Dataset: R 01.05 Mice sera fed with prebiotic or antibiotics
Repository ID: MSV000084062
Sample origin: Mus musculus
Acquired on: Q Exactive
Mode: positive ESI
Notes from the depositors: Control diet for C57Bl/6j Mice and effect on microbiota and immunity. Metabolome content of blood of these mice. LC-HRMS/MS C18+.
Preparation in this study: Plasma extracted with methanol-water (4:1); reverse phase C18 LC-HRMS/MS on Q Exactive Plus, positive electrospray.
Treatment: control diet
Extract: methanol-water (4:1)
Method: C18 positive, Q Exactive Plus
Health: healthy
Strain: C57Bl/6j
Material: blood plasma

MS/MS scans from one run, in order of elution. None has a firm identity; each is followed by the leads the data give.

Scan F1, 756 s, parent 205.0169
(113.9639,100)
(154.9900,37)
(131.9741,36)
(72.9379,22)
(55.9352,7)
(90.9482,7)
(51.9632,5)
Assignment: Likely inorganic or metal-containing ion. (p = 0.80)

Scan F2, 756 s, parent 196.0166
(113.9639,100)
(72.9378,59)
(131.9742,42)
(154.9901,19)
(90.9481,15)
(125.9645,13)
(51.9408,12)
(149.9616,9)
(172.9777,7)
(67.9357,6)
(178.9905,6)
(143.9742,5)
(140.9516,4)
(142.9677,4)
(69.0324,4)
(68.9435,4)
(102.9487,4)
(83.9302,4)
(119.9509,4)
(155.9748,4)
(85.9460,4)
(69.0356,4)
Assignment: Likely inorganic or metal-containing ion. (p = 0.80)

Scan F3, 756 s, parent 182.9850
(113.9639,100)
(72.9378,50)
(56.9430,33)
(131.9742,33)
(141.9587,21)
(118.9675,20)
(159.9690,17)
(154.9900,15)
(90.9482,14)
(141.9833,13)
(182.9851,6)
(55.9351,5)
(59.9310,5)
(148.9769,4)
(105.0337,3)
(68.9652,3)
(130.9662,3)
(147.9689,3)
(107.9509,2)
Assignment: Likely inorganic or metal-containing ion. (p = 0.80)

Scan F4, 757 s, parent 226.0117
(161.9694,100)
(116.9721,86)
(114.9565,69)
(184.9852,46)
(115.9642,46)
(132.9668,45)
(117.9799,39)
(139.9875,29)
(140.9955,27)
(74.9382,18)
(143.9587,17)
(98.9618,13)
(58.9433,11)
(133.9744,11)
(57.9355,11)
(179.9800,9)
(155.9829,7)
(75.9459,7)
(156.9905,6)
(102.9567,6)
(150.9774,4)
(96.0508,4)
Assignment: Likely inorganic or metal-containing ion. (p = 0.80)

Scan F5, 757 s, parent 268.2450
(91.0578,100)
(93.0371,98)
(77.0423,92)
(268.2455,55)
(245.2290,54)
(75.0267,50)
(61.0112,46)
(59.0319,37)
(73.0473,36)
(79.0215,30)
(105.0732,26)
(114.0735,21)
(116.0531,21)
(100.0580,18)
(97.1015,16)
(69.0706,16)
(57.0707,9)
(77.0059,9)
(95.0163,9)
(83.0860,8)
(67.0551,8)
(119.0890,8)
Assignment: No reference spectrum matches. No formula scored well. Small ions: 67.0551 C5H7+, 57.0707 C4H9+.

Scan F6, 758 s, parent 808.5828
(184.0732,100)
(86.0970,64) <C5H12N+>
(124.9999,27)
(60.0815,20) <C3H10N+>
(808.5819,14) <C44H84NNaO8P+ (precursor)>
(71.0736,9)
(146.9814,5) <C2H5NaO4P+>
(98.9847,3)
(104.1072,3)
(67.0548,3)
(56.0502,2)
Assignment: Best ion formula, uncertain: C44H84NNaO8P+. (p = 0.52)

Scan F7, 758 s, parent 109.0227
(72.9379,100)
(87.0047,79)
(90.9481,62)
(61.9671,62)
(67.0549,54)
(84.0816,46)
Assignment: Likely inorganic or metal-containing ion. This scan alone may not settle the call. (p = 0.78)

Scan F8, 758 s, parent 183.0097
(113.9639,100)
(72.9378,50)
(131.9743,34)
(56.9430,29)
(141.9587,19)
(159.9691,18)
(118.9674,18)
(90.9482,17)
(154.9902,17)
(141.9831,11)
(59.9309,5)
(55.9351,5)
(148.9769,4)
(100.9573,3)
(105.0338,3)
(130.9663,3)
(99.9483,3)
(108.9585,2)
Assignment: Likely inorganic or metal-containing ion. (p = 0.80)
